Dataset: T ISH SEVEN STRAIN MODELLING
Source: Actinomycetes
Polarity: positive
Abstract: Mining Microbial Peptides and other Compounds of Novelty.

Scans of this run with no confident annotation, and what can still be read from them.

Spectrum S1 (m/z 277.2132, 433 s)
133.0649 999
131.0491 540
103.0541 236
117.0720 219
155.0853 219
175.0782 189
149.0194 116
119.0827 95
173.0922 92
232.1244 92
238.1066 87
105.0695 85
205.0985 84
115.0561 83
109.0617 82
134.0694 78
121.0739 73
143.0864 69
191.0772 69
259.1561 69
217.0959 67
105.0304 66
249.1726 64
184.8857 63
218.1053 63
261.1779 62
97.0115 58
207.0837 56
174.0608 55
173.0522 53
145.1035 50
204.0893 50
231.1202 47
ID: Not annotated.

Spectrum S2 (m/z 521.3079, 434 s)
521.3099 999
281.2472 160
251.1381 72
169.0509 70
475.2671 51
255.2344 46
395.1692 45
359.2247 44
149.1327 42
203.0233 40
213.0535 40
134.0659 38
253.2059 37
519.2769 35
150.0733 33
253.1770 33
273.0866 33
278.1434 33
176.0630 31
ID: Mass differences fit C2H6O to 475.2671. Small ions: 149.1327 C11H17+.

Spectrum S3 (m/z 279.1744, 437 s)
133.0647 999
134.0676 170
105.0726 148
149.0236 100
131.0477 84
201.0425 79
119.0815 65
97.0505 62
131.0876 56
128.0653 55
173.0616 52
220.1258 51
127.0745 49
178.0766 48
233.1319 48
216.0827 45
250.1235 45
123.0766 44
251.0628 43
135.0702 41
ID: Formula candidates: C20H23O+ 0.74. Assuming C20H23O+: fragments: 233.1319 C18H17+, 133.0647 C9H9O+, 131.0477 C9H7O+.

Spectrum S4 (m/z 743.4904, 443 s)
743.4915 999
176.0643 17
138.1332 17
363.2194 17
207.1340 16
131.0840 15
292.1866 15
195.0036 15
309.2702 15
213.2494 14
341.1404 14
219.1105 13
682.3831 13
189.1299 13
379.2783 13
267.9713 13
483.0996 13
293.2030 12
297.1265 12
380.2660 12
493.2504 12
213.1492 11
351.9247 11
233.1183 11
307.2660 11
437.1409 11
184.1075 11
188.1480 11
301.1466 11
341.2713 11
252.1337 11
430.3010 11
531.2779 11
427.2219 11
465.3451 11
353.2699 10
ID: Tentative composition C38H72NaO12+. Another ion of the same compound would help confirm this.

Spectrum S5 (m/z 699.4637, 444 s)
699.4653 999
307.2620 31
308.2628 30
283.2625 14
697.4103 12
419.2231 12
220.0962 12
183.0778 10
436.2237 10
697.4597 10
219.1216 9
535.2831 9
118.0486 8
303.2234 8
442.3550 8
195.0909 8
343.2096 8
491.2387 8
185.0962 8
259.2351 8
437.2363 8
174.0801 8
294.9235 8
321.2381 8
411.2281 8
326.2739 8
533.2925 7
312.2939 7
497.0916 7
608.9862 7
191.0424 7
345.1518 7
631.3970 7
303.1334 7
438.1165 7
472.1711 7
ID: Mass differences fit C5H8 to 631.3970. Small ions: 118.0486 C4H8NO3+.

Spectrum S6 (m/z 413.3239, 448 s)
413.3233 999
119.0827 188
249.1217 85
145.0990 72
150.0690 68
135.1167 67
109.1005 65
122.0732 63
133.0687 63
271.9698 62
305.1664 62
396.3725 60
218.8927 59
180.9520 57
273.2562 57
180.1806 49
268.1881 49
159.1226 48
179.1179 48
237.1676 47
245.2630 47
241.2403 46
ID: Small ions: 159.1226 C6H15N4O+, 135.1167 C10H15+.

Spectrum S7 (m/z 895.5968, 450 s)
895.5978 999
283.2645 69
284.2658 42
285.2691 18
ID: [M+Na]+ of C44H88O16; a weak lead is CCCCCCCCCCCCCCCC(=O)OCCOCCOCCOCCOCCOCCOCCOCCOCCOCCOCCOCCOCCOCCO or something close to it. A better scan would help confirm this.
Peak formulas, by exact mass: 283.2645 C18H35O2+; 895.5978 C44H88NaO16+ (precursor)
Candidates for C44H88O16 [M+Na]+, with the chance of each: CCCCCCCCCCCCCCCC(=O)OCCOCCOCCOCCOCCOCCOCCOCCOCCOCCOCCOCCOCCOCCO, p=62%; something else, p=38%

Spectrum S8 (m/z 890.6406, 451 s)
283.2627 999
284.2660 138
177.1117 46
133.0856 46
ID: Likely CCCCCCCCCCCCCCCC(=O)OCCOCCOCCOCCOCCOCCOCCOCCOCCOCCOCCOCCOCCOCCO or a close isomer (C44H88O16, [M+NH4]+).
Peak formulas, by exact mass: 133.0856 C6H13O3+; 177.1117 C8H17O4+; 283.2627 C18H35O2+
Candidates for C44H88O16 [M+NH4]+, with the chance of each: CCCCCCCCCCCCCCCC(=O)OCCOCCOCCOCCOCCOCCOCCOCCOCCOCCOCCOCCOCCOCCO, p=72%; something else, p=28%

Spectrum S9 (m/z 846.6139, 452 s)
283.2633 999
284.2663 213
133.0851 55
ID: Likely CCCCCCCCCCCCCCCC(=O)OCCOCCOCCOCCOCCOCCOCCOCCOCCOCCOCCOCCOCCO or a close isomer (C42H84O15, [M+NH4]+). Likely class: Fatty Acyls.
Peak formulas, by exact mass: 133.0851 C6H13O3+; 283.2633 C18H35O2+
Candidates for C42H84O15 [M+NH4]+, with the chance of each: CCCCCCCCCCCCCCCC(=O)OCCOCCOCCOCCOCCOCCOCCOCCOCCOCCOCCOCCOCCO, p=72%; something else, p=28%

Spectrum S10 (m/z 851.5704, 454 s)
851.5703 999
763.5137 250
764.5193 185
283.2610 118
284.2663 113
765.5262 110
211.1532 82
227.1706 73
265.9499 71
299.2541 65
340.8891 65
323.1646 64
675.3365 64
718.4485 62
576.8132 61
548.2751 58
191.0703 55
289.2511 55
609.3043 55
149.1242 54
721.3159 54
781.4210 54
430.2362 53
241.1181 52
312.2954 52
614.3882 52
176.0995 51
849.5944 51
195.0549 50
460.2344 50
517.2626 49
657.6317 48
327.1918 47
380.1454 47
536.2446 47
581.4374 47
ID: [M+Na]+ of C42H84O15; a weak lead is CCCCCCCCCCCCCCCC(=O)OCCOCCOCCOCCOCCOCCOCCOCCOCCOCCOCCOCCOCCO or something close to it. Another ion of the same compound would help confirm this.
Peak formulas, by exact mass: 191.0703 C11H11O3+; 283.2610 C18H35O2+; 323.1646 C21H23O3+; 581.4374 C32H62NaO7+; 609.3043 C26H50NaO14+; 765.5262 C38H78NaO13+ loss of C4H6O2; 851.5703 C42H84NaO15+ (precursor)

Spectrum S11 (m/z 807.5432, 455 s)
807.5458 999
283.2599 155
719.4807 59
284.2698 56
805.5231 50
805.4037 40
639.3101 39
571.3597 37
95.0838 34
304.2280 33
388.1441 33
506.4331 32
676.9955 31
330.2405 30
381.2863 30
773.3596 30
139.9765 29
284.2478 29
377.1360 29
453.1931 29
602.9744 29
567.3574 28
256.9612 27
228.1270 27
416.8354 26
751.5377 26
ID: Tentative composition C40H80NaO14+. A better scan would help confirm this.

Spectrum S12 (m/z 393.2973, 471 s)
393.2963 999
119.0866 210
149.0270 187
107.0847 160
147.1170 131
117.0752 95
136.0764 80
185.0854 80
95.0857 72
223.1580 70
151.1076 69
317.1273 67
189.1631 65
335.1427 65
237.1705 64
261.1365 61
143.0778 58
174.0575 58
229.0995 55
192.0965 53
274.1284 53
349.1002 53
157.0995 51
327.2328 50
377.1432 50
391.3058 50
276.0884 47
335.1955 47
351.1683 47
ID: Small ions: 147.1170 C11H15+, 136.0764 C8H10NO+, 95.0857 C7H11+. Possible markers: 136.0764 (tyrosine immonium).

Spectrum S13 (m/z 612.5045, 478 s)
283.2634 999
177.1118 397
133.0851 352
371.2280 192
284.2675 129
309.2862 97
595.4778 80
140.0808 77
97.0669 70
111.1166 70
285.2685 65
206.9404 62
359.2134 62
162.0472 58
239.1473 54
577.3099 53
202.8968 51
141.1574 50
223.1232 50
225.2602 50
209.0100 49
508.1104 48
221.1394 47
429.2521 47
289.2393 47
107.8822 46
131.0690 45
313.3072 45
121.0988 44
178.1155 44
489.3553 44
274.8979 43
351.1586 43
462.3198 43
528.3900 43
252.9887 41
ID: [M+NH4]+ of C32H66O9; a weak lead is CCCCCCCCCCCCCCCCOCCOCCOCCOCCOCCOCCOCCOCCO or something close to it.
Peak formulas, by exact mass: 111.1166 C8H15+; 131.0690 C6H11O3+; 239.1473 C10H23O6+; 283.2634 C18H35O2+; 313.3072 C20H41O2+; 371.2280 C16H35O9+; 595.4778 C32H67O9+ loss of NH3
Candidates for C32H66O9 [M+NH4]+, with the chance of each: CCCCCCCCCCCCCCCCOCCOCCOCCOCCOCCOCCOCCOCCO, p=50%; something else, p=50%

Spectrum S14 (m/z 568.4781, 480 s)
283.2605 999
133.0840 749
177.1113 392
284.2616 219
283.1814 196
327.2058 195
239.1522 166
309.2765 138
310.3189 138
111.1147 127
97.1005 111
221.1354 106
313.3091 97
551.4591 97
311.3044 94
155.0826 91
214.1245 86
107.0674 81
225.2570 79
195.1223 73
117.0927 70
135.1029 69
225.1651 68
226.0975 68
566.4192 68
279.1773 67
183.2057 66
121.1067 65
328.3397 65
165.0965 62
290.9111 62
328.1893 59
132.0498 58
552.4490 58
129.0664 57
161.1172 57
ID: Tentative composition C30H66NO8+.
Peak formulas, by exact mass: 97.1005 C7H13+; 161.1172 C8H17O3+; 195.1223 C8H19O5+; 225.1651 C17H21+; 225.2570 C16H33+; 279.1773 C13H27O6+; 283.2605 C18H35O2+; 309.2765 C20H37O2+; 552.4490 C29H62NO8+ loss of CH4
Candidates for C30H62O8 [M+NH4]+, with the chance of each: CCCCCCCCCCCCCCCCOCCOCCOCCOCCOCCOCCOCCO, p=39%; CCCCCCCCOCCOCCOCCOCCOCCOCCOCCOCCCCCCCC, p=7%; something else, p=54%

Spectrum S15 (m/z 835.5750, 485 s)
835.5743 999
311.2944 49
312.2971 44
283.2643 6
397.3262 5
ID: Likely formula C42H84O14 ([M+Na]+, ion C42H84NaO14+). Another ion of the same compound would help confirm this.
Peak formulas, by exact mass: 283.2643 C18H35O2+; 311.2944 C20H39O2+; 397.3262 C22H46NaO4+; 835.5743 C42H84NaO14+ (precursor)

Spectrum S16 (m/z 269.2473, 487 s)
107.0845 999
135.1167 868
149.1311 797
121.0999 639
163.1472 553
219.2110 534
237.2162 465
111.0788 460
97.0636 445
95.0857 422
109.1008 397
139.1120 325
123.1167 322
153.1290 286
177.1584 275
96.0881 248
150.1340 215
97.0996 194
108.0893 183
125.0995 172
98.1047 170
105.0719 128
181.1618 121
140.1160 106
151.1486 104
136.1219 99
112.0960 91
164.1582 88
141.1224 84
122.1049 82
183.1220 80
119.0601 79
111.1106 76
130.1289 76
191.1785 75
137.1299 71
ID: Likely the lipid FA 16:1 methyl ester (C17H32O2, [M+H]+).
Peak formulas, by exact mass: 95.0857 C7H11+; 97.0636 C6H9O+; 107.0845 C8H11+; 109.1008 C8H13+; 121.0999 C9H13+; 123.1167 C9H15+; 135.1167 C10H15+; 139.1120 C9H15O+; 151.1486 C11H19+; 191.1785 C14H23+ loss of C3H10O2; 219.2110 C16H27+ loss of CH6O2
